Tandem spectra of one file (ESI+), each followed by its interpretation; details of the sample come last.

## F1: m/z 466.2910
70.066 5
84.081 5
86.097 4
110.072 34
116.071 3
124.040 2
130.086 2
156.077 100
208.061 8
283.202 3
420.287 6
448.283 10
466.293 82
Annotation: Ion C24H40N3O6+, likely [M+H]+ of C24H39N3O6; structure open. Class: Carboxylic acids and derivatives. RT 9.9 min.
Peaks: 466.293: C24H40N3O6+ precursor; 448.283: C24H38N3O5+ (loss of H2O); 420.287: C23H38N3O4+ (loss of CH2O2); 208.061: C10H10NO4+; 156.077: C6H10N3O2+; 110.072: C5H8N3+; 86.097: C5H12N+; 84.081: C5H10N+; 70.066: C4H8N+

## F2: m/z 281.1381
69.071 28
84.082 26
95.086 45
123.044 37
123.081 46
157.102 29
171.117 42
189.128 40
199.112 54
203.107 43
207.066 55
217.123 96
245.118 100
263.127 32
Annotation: Mass differences fit 2 H2O to 245.118, CH2O2 + H2O to 217.123. Small ions: 171.117 C13H15+, 157.102 C12H13+, 95.086 C7H11+, 84.082 C5H10N+, 69.071 C5H9+. Often a marker: 84.082 (lysine or pipecolate immonium); isomers are possible. RT 10.2 min.

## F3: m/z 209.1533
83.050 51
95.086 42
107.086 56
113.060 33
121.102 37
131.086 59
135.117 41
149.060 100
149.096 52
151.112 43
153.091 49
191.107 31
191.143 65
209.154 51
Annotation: Ion C13H21O2+, likely [M+H]+ of C13H20O2; structure open. RT 10.4 min.
Structure candidates for C13H20O2 [M+H]+, most likely first: 17% CC(=O)C=CC12OC1(C)CCCC2(C)C; 5% CC1CC=C2C(C)(C)CC(=O)CC2(C)O1; 4% CC1=CC(=O)CC(C)(C)C1C=CC(C)O; 74% not listed
Peaks: 209.154: C13H21O2+ precursor; 191.143: C13H19O+ (loss of H2O); 153.091: C9H13O2+ (loss of C4H8); 151.112: C10H15O+ (loss of C3H6O); 149.096: C10H13O+ (loss of C3H8O); 135.117: C10H15+ (loss of C3H6O2); 131.086: C10H11+ (loss of C3H10O2); 121.102: C9H13+ (loss of C4H8O2); 113.060: C6H9O2+ (loss of C7H12); 107.086: C8H11+ (loss of C5H10O2); 95.086: C7H11+ (loss of C6H10O2); 83.050: C5H7O+ (loss of C8H14O)

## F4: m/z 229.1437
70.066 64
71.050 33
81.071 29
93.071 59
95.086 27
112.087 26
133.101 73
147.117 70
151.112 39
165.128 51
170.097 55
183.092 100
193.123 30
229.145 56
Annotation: Mass differences fit 2 H2O to 193.123, CH2O2 + H2O to 165.128. Small ions: 170.097 C12H12N+, 95.086 C7H11+, 93.071 C7H9+, 81.071 C6H9+, 71.050 C4H7O+, 70.066 C4H8N+. Often a marker: 70.066 (proline immonium); isomers are possible. RT 9.5 min.

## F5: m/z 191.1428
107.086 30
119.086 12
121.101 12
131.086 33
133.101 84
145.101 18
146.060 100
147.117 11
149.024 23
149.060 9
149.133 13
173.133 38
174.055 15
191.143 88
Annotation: Ion formula C13H19O+; adduct and structure open. RT 10.4 min.
Peaks: 191.143: C13H19O+ precursor; 173.133: C13H17+ (loss of H2O); 149.133: C11H17+ (loss of C2H2O); 147.117: C11H15+ (loss of C2H4O); 145.101: C11H13+ (loss of C2H6O); 133.101: C10H13+ (loss of C3H6O); 131.086: C10H11+ (loss of C3H8O); 121.101: C9H13+ (loss of C4H6O); 119.086: C9H11+ (loss of C4H8O); 107.086: C8H11+ (loss of C5H8O)

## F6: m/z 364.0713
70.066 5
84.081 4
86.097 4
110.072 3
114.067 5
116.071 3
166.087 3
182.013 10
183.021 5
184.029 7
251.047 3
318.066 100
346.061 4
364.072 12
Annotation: Mass differences fit CH2O2 to 318.066. RT 9.5 min.

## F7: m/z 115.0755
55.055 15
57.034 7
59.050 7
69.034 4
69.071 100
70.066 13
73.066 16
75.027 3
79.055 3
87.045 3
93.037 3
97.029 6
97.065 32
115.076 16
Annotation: Mass differences fit H2O to 97.065, C2H2O to 73.066, CH2O2 to 69.071, C2H4O2 to 55.055. Small ions: 97.065 C6H9O+, 73.066 C4H9O+, 70.066 C4H8N+, 69.071 C5H9+, 59.050 C3H7O+, 57.034 C3H5O+, 55.055 C4H7+. RT 9.9 min.

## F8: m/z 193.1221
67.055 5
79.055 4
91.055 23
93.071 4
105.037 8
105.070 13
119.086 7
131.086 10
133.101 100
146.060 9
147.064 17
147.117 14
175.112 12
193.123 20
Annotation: [M+H-H2O]+ of C12H18O3, probably Jasmonic acid, CCC=CCC1C(=O)CCC1CC(=O)O. RT 10.4 min.
Structure candidates for C12H18O3 [M+H-H2O]+, most likely first: 74% Jasmonic acid, CCC=CCC1C(=O)CCC1CC(=O)O; 26% not listed
Peaks: 193.123: C12H17O2+ precursor; 175.112: C12H15O+ (loss of H2O); 147.117: C11H15+ (loss of CH2O2); 133.101: C10H13+ (loss of C2H4O2); 131.086: C10H11+ (loss of C2H6O2); 119.086: C9H11+ (loss of C3H6O2); 105.070: C8H9+ (loss of C4H8O2); 93.071: C7H9+ (loss of C5H8O2); 91.055: C7H7+ (loss of C5H10O2); 79.055: C6H7+ (loss of C6H10O2); 67.055: C5H7+ (loss of C7H10O2)

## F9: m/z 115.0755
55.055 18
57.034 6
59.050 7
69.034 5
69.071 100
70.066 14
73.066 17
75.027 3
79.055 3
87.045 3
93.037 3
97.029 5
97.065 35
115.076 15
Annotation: Mass differences fit H2O to 97.065, C2H2O to 73.066, CH2O2 to 69.071, C2H4O2 to 55.055. Small ions: 97.065 C6H9O+, 73.066 C4H9O+, 70.066 C4H8N+, 69.071 C5H9+, 59.050 C3H7O+, 57.034 C3H5O+, 55.055 C4H7+. RT 9.3 min.

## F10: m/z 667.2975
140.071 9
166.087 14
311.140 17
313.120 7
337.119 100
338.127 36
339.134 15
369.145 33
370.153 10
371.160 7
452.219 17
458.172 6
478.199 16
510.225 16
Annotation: Ion C34H43N4O10+, likely [M+H]+ of C34H42N4O10; structure open. RT 10.3 min.
Peaks: 510.225: C27H32N3O7+ (loss of C7H11NO3); 478.199: C26H28N3O6+ (loss of C8H15NO4); 458.172: C26H24N3O5+; 452.219: C25H30N3O5+; 371.160: C20H23N2O5+; 370.153: C17H24NO8+; 369.145: C20H21N2O5+; 339.134: C19H19N2O4+; 338.127: C16H20NO7+; 337.119: C19H17N2O4+; 313.120: C17H17N2O4+; 311.140: C18H19N2O3+; 166.087: C9H12NO2+; 140.071: C7H10NO2+

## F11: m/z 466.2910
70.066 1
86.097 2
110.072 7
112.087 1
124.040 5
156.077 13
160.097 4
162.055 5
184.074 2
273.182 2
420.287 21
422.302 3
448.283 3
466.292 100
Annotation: Ion formula probably C24H40N3O6+. A better scan would help confirm this. RT 10.5 min.
Peaks: 466.292: C24H40N3O6+ precursor; 448.283: C24H38N3O5+ (loss of H2O); 422.302: C23H40N3O4+ (loss of CO2); 420.287: C23H38N3O4+ (loss of CH2O2); 273.182: C13H25N2O4+ (loss of C11H15NO2); 162.055: C9H8NO2+; 160.097: C7H14NO3+; 156.077: C6H10N3O2+; 124.040: C6H6NO2+; 112.087: C5H10N3+; 110.072: C5H8N3+; 86.097: C5H12N+; 70.066: C4H8N+

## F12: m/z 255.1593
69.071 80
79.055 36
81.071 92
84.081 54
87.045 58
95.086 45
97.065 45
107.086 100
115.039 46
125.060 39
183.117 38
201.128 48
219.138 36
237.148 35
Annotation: Mass differences fit 2 H2O to 219.138, 3 H2O to 201.128. Small ions: 115.039 C5H7O3+, 107.086 C8H11+, 97.065 C6H9O+, 95.086 C7H11+, 87.045 C4H7O2+, 84.081 C5H10N+, 81.071 C6H9+, 79.055 C6H7+, 69.071 C5H9+. Often a marker: 84.081 (lysine or pipecolate immonium); isomers are possible. RT 9.4 min.

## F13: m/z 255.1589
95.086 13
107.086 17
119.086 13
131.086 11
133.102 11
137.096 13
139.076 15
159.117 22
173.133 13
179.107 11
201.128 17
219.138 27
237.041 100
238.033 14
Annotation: Ion C14H23O4+, likely [M+H]+ of C14H22O4; structure open. RT 10.1 min.
Peaks: 219.138: C14H19O2+ (loss of 2 H2O); 201.128: C14H17O+ (loss of 3 H2O); 179.107: C11H15O2+ (loss of C3H8O2); 173.133: C13H17+ (loss of CH6O4); 159.117: C12H15+ (loss of C2H8O4); 139.076: C8H11O2+ (loss of C6H12O2); 137.096: C9H13O+ (loss of C5H10O3); 133.102: C10H13+ (loss of C4H10O4); 131.086: C10H11+ (loss of C4H12O4); 119.086: C9H11+ (loss of C5H12O4); 107.086: C8H11+ (loss of C6H12O4); 95.086: C7H11+ (loss of C7H12O4)

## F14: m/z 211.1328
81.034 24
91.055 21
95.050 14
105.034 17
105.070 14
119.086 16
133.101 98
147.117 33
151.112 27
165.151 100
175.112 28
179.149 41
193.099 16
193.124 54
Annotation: Ion C12H19O3+, likely [M+H]+ of C12H18O3; structure open. RT 10.1 min.
Structure candidates for C12H18O3 [M+H]+, most likely first: 21% Jasmonic acid, CCC=CCC1C(=O)CCC1CC(=O)O; 79% not listed
Peaks: 193.124: C12H17O2+ (loss of H2O); 175.112: C12H15O+ (loss of 2 H2O); 151.112: C10H15O+ (loss of C2H4O2); 147.117: C11H15+ (loss of CH2O2 + H2O); 133.101: C10H13+ (loss of C2H6O3); 119.086: C9H11+ (loss of C3H8O3); 105.070: C8H9+ (loss of C4H10O3); 105.034: C7H5O+ (loss of C5H14O2); 95.050: C6H7O+ (loss of C6H12O2); 91.055: C7H7+ (loss of C5H12O3); 81.034: C5H5O+ (loss of C7H14O2)

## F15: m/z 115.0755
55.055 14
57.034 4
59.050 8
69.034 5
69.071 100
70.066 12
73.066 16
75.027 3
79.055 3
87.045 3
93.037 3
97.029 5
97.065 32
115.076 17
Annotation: Mass differences fit H2O to 97.065, C2H2O to 73.066, CH2O2 to 69.071, C2H4O2 to 55.055. Small ions: 97.065 C6H9O+, 73.066 C4H9O+, 70.066 C4H8N+, 69.071 C5H9+, 69.034 C4H5O+, 59.050 C3H7O+, 55.055 C4H7+. RT 10.5 min.

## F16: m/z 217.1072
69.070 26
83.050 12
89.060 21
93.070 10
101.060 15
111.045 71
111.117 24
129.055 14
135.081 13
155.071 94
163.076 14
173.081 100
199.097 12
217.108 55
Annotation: Ion C10H17O5+, likely [M+H]+ of C10H16O5; structure open. RT 9.5 min.
Structure candidates, most likely first: 30% Lactone G (AA-DEG), O=C1CCCCC(=O)OCCOCCO1 as [M+H]+; 10% bis(2-hydroxyethyl) hexanedioate, O=C(CCCCC(=O)OCCO)OCCO as [M+H-H2O]+; 9% 6-[2-(2-hydroxyethoxy)ethoxy]-6-oxohexanoic acid, O=C(O)CCCCC(=O)OCCOCCO as [M+H-H2O]+; 51% not listed
Peaks: 217.108: C10H17O5+ precursor; 199.097: C10H15O4+ (loss of H2O); 173.081: C8H13O4+ (loss of C2H4O); 163.076: C10H11O2+ (loss of 3 H2O); 155.071: C8H11O3+ (loss of C2H6O2); 135.081: C9H11O+ (loss of CH6O4); 129.055: C6H9O3+ (loss of C4H8O2); 111.117: C8H15+ (loss of C2H2O5); 111.045: C6H7O2+ (loss of C4H10O3); 101.060: C5H9O2+ (loss of C5H8O3); 93.070: C7H9+ (loss of C3H8O5); 89.060: C4H9O2+ (loss of C6H8O3); 83.050: C5H7O+ (loss of C5H10O4); 69.070: C5H9+ (loss of C5H8O5)

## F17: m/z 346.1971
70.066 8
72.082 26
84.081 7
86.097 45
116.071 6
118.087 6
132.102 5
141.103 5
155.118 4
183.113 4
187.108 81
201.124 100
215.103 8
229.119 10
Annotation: Tentatively Asp-Leu-Val, CC(C)CC(NC(=O)C(N)CC(=O)O)C(=O)NC(C(=O)O)C(C)C or a related isomer (C15H27N3O6, [M+H]+). RT 9.5 min.
Structure candidates for C15H27N3O6 [M+H]+, most likely first: 8% Asp-Leu-Val, CC(C)CC(NC(=O)C(N)CC(=O)O)C(=O)NC(C(=O)O)C(C)C; 7% Asp-Ile-Val, CCC(C)C(NC(=O)C(N)CC(=O)O)C(=O)NC(C(=O)O)C(C)C; 85% not listed
Peaks: 229.119: C10H17N2O4+ (loss of C5H11NO2); 215.103: C9H15N2O4+ (loss of C6H13NO2); 201.124: C9H17N2O3+ (loss of C6H11NO3); 187.108: C8H15N2O3+ (loss of C7H13NO3); 141.103: C7H13N2O+; 132.102: C6H14NO2+; 118.087: C5H12NO2+; 116.071: C5H10NO2+; 86.097: C5H12N+; 84.081: C5H10N+; 72.082: C4H10N+; 70.066: C4H8N+

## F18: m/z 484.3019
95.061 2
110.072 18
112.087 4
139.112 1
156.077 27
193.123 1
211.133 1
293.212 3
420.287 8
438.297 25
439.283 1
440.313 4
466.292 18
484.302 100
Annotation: Ion formula probably C24H42N3O7+. Another ion of the same compound would help confirm this. RT 10.0 min.
Peaks: 484.302: C24H42N3O7+ precursor; 466.292: C24H40N3O6+ (loss of H2O); 440.313: C23H42N3O5+ (loss of CO2); 439.283: C23H39N2O6+ (loss of CH3NO); 438.297: C23H40N3O5+ (loss of CH2O2); 420.287: C23H38N3O4+ (loss of CH2O2 + H2O); 293.212: C18H29O3+ (loss of C6H13N3O4); 211.133: C12H19O3+; 156.077: C6H10N3O2+; 139.112: C9H15O+; 112.087: C5H10N3+; 110.072: C5H8N3+; 95.061: C5H7N2+

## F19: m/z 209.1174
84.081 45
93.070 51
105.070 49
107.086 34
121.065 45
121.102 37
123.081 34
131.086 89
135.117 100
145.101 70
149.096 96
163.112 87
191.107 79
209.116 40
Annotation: Mass differences fit H2O to 191.107, CH2O2 to 163.112, C2H4O2 to 149.096, C2H2O3 to 135.117. Small ions: 145.101 C11H13+, 135.117 C10H15+, 131.086 C10H11+, 121.102 C9H13+, 107.086 C8H11+, 105.070 C8H9+, 93.070 C7H9+, 84.081 C5H10N+. Often a marker: 84.081 (lysine or pipecolate immonium); isomers are possible. RT 9.3 min.

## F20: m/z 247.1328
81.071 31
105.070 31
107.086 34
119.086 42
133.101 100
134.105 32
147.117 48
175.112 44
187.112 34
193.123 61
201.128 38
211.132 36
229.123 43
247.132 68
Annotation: Mass differences fit H2O to 229.123, CH2O2 to 201.128, C2H4O2 to 187.112. Small ions: 147.117 C11H15+, 133.101 C10H13+, 119.086 C9H11+, 107.086 C8H11+, 105.070 C8H9+, 81.071 C6H9+. RT 9.7 min.

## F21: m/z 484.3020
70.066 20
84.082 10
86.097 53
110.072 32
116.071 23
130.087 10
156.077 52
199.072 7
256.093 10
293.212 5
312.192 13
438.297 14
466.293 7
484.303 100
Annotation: Ranked ion formulas (unconfirmed): C24H42N3O7+ (score 0.61, explains 100%). If right, neutral C24H41N3O7, [M+H]+. Assuming C24H42N3O7+: peaks explained: 466.293 C24H40N3O6+, 438.297 C23H40N3O5+, 312.192 C15H26N3O4+, 293.212 C18H29O3+, 256.093 C10H14N3O5+, 199.072 C8H11N2O4+, 156.077 C6H10N3O2+, 130.087 C6H12NO2+, 116.071 C5H10NO2+, 110.072 C5H8N3+, 86.097 C5H12N+, 84.082 C5H10N+, 70.066 C4H8N+. Mass differences fit H2O to 466.293, CH2O2 to 438.297. RT 9.7 min.

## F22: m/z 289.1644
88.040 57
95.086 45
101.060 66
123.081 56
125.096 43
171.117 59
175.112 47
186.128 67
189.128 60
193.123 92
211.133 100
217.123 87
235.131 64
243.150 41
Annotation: Ion C14H25O6+, likely [M+H]+ of C14H24O6; structure open. RT 10.5 min.
Peaks: 217.123: C14H17O2+ (loss of H8O4); 211.133: C12H19O3+ (loss of C2H6O3); 193.123: C12H17O2+ (loss of C2H8O4); 189.128: C13H17O+ (loss of CH8O5); 175.112: C12H15O+ (loss of C2H10O5); 171.117: C13H15+ (loss of CH10O6); 125.096: C8H13O+ (loss of C6H12O5); 123.081: C8H11O+ (loss of C6H14O5); 101.060: C5H9O2+ (loss of C9H16O4); 95.086: C7H11+ (loss of C7H14O6)

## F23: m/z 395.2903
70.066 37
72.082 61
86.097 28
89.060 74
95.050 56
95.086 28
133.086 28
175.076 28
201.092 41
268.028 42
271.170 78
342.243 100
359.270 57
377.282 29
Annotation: Ion C22H39N2O4+, likely [M+H]+ of C22H38N2O4; structure open. A better scan would help confirm this. RT 10.3 min.
Peaks: 377.282: C22H37N2O3+ (loss of H2O); 359.270: C22H35N2O2+ (loss of 2 H2O); 342.243: C22H32NO2+ (loss of 2 H2O + NH3); 201.092: C13H13O2+ (loss of C9H26N2O2); 175.076: C11H11O2+; 95.086: C7H11+; 95.050: C6H7O+; 86.097: C5H12N+; 72.082: C4H10N+; 70.066: C4H8N+

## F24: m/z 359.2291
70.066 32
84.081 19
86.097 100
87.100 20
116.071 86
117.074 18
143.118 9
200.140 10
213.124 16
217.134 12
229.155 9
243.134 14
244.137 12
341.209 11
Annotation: Ion formula probably C16H31N4O5+. RT 9.3 min.
Peaks: 243.134: C11H19N2O4+ (loss of C5H12N2O); 229.155: C11H21N2O3+ (loss of C5H10N2O2); 217.134: C13H17N2O+ (loss of C3H14N2O4); 213.124: C10H17N2O3+ (loss of C6H14N2O2); 200.140: C9H18N3O2+ (loss of C7H13NO3); 143.118: C7H15N2O+; 116.071: C5H10NO2+; 86.097: C5H12N+; 84.081: C5H10N+; 70.066: C4H8N+

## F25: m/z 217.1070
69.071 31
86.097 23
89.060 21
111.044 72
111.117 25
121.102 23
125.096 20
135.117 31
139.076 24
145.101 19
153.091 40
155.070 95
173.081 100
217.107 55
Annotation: Mass differences fit CH2O2 + H2O to 153.091. Small ions: 111.117 C8H15+, 89.060 C4H9O2+, 86.097 C5H12N+, 69.071 C5H9+. Often a marker: 89.060 (polyethylene glycol unit), 86.097 (leucine or isoleucine immonium); isomers are possible. RT 10.3 min.

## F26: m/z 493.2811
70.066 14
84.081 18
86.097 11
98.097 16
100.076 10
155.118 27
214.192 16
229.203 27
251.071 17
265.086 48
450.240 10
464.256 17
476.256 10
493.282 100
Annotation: Tentatively O=C1C2c3cc(ccc3OC2c2ccc(O)cc2)C2CC(O)=NCCCN1CCCCNCCCN2 or a related isomer (C28H36N4O4, [M+H]+). RT 9.5 min.
Structure candidates for C28H36N4O4 [M+H]+, most likely first: 35% O=C1C2c3cc(ccc3OC2c2ccc(O)cc2)C2CC(O)=NCCCN1CCCCNCCCN2; 12% O=C1CC2NCCCNCCCCN(CCCN1)C(=O)C=Cc1ccc(O)c(c1)Oc1ccc2cc1; 11% O=C1CC2NCCCNCCCCN(CCCN1)C(=O)C1c3c(cccc32)OC1c1ccc(O)cc1; 6% O=C1CC2NCCCCNCCCN(CCCN1)C(=O)C1c3cc2ccc3OC1c1ccc(O)cc1; 36% not listed
Peaks: 493.282: C28H37N4O4+ precursor; 476.256: C28H34N3O4+ (loss of NH3); 464.256: C27H34N3O4+ (loss of CH3N); 450.240: C26H32N3O4+ (loss of C2H5N); 265.086: C17H13O3+; 251.071: C16H11O3+; 229.203: C11H25N4O+; 214.192: C11H24N3O+; 155.118: C8H15N2O+; 100.076: C5H10NO+; 98.097: C6H12N+; 86.097: C5H12N+; 84.081: C5H10N+; 70.066: C4H8N+

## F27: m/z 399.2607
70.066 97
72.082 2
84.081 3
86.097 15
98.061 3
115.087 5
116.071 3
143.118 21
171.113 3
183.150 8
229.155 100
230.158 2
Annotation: Tentatively CCC(C)C(NC(=O)C1CCCN1C(=O)C(NC(=O)C(C)N)C(C)C)C(=O)O or a related isomer (C19H34N4O5, [M+H]+). RT 9.4 min.
Structure candidates for C19H34N4O5 [M+H]+, most likely first: 36% CCC(C)C(NC(=O)C1CCCN1C(=O)C(NC(=O)C(C)N)C(C)C)C(=O)O; 3% CC(C)CC(NC(=O)C1CCCN1C(=O)C(NC(=O)C(C)N)C(C)C)C(=O)O (in silico); 61% not listed
Peaks: 229.155: C11H21N2O3+ (loss of C8H14N2O2); 183.150: C10H19N2O+; 143.118: C7H15N2O+; 115.087: C5H11N2O+; 86.097: C5H12N+; 70.066: C4H8N+

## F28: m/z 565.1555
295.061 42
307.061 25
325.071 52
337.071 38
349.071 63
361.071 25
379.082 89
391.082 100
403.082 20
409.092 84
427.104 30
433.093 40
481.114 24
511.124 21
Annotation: Ion formula C26H29O14+; adduct and structure open. RT 9.5 min.

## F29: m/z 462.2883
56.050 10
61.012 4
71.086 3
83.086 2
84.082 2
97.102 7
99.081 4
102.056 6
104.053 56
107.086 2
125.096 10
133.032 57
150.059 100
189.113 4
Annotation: Ion formula probably C23H44NO6S+. RT 9.9 min.
Peaks: 150.059: C5H12NO2S+; 133.032: C5H9O2S+; 125.096: C8H13O+; 104.053: C4H10NS+; 102.056: C4H8NO2+; 97.102: C7H13+; 56.050: C3H6N+

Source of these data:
Source: Mus musculus
Mass spectrometer: Q-Exactive
Study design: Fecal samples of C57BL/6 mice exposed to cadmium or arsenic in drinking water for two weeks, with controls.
Strain: C57BL/6
Medium: drinking water
Material: feces
Method: nanoLC Q-Exactive positive DDA
Time: 2 weeks exposure
Title: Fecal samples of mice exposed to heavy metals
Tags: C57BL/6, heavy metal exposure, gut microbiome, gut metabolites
